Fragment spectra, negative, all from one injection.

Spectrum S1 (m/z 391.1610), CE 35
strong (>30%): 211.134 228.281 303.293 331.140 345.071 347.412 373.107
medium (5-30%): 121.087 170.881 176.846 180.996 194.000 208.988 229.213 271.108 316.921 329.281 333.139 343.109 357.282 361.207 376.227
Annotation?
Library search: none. No formula scored well. Mass differences fit C2H4O2 to 331.140. It comes off at 2058 s.

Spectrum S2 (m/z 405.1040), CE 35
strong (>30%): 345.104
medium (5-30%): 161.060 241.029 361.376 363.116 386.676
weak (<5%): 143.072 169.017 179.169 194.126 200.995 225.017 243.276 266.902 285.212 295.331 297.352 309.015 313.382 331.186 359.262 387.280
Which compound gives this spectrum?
Best ion formula, uncertain: C16H21O12-. This ion alone may not settle the call. The spectrum may be mixed. It comes off at 1987 s.

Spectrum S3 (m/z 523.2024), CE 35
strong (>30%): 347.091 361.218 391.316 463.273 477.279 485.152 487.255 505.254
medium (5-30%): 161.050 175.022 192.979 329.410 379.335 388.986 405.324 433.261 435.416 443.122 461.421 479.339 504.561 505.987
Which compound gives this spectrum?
Best ion formula, uncertain: C22H35O14-. A better scan would help confirm this. Much of the strong signal is not assigned to this ion. It comes off at 2043 s.

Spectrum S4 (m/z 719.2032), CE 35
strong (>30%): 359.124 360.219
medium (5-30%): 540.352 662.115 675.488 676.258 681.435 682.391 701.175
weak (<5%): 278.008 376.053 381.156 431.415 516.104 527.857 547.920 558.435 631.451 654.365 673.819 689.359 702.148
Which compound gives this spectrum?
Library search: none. Candidate ion formulas, none certain: C43H31N2O9- 0.27. It comes off at 1990 s.

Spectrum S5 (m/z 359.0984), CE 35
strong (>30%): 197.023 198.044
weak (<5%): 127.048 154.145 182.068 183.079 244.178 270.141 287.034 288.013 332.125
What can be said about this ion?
The ion is C15H19O10-. A better scan would help confirm this. Much of the strong signal is not assigned to this ion. It comes off at 1988 s.

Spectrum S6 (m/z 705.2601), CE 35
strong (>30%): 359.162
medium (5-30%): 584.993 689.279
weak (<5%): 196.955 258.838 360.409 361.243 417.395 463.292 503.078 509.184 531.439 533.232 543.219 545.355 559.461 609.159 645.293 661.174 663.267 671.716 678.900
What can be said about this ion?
Best ion formula, uncertain: C31H45O18-. A better scan would help confirm this. It comes off at 1985 s.

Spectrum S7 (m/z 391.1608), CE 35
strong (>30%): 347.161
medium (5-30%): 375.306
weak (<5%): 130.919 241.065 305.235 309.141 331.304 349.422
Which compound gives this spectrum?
The ion is C17H27O10-. A better scan would help confirm this. Much of the strong signal is not assigned to this ion. It comes off at 1997 s.

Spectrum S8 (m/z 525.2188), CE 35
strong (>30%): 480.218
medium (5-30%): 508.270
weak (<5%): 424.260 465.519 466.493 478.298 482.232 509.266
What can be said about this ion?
Best ion formula, uncertain: C22H37O14-. A better scan would help confirm this. It comes off at 2018 s.

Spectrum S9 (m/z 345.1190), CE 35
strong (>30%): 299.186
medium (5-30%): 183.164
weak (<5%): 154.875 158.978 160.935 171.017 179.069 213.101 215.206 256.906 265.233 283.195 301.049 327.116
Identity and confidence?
Best ion formula, uncertain: C15H21O9-. A better scan would help confirm this. Much of the strong signal is not assigned to this ion. It comes off at 2047 s.

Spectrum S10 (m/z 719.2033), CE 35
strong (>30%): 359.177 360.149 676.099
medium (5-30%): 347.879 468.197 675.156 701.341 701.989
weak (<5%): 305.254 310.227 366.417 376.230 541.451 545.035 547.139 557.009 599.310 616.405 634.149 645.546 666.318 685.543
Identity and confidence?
Best ion formula, uncertain: C30H39O20-. A better scan would help confirm this. It comes off at 1992 s.

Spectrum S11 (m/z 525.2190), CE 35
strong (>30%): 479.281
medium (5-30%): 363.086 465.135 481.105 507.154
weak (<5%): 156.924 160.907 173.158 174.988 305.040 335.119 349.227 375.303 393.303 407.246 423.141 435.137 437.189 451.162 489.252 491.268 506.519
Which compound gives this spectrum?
Best ion formula, uncertain: C22H37O14-. A better scan would help confirm this. Much of the strong signal is not assigned to this ion. It comes off at 2010 s.

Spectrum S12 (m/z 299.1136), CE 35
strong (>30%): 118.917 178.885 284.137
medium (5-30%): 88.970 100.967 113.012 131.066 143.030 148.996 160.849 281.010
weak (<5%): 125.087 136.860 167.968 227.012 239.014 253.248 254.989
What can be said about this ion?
Best ion formula, uncertain: C14H19O7-. A better scan would help confirm this. Much of the strong signal is not assigned to this ion. It comes off at 2052 s.

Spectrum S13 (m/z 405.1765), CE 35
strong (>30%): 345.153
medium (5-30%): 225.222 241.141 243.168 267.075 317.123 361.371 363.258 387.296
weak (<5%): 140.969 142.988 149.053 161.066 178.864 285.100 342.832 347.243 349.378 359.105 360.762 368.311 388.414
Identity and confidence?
Best ion formula, uncertain: C18H29O10-. It comes off at 2067 s.

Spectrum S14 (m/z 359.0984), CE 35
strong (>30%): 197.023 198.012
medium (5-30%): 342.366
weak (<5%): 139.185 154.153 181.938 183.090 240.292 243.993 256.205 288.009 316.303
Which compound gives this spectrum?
The ion is C15H19O10-. A better scan would help confirm this. Much of the strong signal is not assigned to this ion. It comes off at 1990 s.

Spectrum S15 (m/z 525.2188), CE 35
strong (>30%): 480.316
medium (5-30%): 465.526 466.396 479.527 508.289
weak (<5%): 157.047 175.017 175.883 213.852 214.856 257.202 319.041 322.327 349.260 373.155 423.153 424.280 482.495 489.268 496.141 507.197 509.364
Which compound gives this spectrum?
Best ion formula, uncertain: C22H37O14-. A better scan would help confirm this. Much of the strong signal is not assigned to this ion. It comes off at 2015 s.

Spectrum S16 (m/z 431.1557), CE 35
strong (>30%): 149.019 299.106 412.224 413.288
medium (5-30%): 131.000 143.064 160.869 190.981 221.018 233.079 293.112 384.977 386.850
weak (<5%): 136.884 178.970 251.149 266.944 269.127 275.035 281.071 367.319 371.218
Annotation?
Best ion formula, uncertain: C19H27O11-. This ion alone may not settle the call. Much of the strong signal is not assigned to this ion. It comes off at 2066 s.

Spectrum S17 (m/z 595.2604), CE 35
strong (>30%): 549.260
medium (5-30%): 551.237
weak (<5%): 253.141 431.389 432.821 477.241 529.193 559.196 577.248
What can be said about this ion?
Best ion formula, uncertain: C26H43O15-. It comes off at 2035 s.

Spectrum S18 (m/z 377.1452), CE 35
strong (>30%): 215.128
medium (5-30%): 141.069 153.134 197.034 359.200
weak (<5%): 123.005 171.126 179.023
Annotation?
Best ion formula, uncertain: C16H25O10-. This ion alone may not settle the call. It comes off at 2059 s.

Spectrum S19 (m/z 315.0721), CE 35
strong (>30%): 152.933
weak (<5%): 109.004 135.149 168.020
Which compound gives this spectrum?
Best ion formula, uncertain: C15H12FN4OS-. A better scan would help confirm this. Much of the strong signal is not assigned to this ion. It comes off at 2054 s.

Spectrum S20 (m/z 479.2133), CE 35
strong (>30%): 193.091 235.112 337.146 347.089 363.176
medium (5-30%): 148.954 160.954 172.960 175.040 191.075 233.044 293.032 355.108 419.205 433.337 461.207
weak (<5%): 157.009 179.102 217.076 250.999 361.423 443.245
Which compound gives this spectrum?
Best ion formula, uncertain: C21H35O12-. This ion alone may not settle the call. Much of the strong signal is not assigned to this ion. The spectrum may be mixed. It comes off at 2017 s.

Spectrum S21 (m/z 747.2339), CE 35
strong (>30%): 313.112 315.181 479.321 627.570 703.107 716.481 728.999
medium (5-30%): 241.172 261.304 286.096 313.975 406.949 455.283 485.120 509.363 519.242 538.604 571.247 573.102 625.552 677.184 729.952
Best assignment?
Best ion formula, uncertain: C32H43O20-. A better scan would help confirm this. Much of the strong signal is not assigned to this ion. It comes off at 2057 s.

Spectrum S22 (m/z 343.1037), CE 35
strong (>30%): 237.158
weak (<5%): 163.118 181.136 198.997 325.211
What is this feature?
Best ion formula, uncertain: C15H19O9-. A better scan would help confirm this. Much of the strong signal is not assigned to this ion. It comes off at 1991 s.

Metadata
Listed for the study as a whole: Petroselinum crispum, blank sample
Acquired on: LTQ-FT (Thermo Fisher Scientific)
Run details: cultivar: Paramount; tissue: shoot; organism: Petroselinum crispum
Data set: LC-MS analysis of parsley
